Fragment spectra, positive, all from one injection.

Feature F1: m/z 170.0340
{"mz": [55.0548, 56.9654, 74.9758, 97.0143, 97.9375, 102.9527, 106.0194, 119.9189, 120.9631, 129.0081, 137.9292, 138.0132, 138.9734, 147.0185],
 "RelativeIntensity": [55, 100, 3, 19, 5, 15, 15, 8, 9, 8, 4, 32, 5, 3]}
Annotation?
Precursor loses CH2O2 + H2O to 106.0194. Formula: undetermined. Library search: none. Eluted at 7.9 min.

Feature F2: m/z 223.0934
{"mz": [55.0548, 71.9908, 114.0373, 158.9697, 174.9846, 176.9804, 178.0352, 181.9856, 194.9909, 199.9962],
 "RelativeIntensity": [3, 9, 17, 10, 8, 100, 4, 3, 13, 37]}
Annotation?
Best ion formula, uncertain: C10H16NaO4+. The call may need more than this one scan. Much of the strong signal is not assigned to this ion. Eluted at 7.9 min.

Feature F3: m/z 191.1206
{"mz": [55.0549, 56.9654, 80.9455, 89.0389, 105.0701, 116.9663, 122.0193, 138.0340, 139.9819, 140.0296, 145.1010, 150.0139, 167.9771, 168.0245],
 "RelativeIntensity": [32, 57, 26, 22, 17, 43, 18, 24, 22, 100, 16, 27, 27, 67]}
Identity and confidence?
Best ion formula, uncertain: C8H19N2OS+. Another ion of the same compound would help confirm this. Much of the strong signal is not assigned to this ion. Eluted at 7.9 min.

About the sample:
Organism or sample type: Arabidopsis thaliana
MS platform: Q Exactive
Run details: time: 1 h after wounding; setting: far-red enriched light; material: leaves; extract: methanol-water (1:1); genotype: wild type (Col); treatment: wounding; method: C18 reverse phase, positive ESI, Q Exactive
Title: Athaliana WT mutant 0-6h positive mode
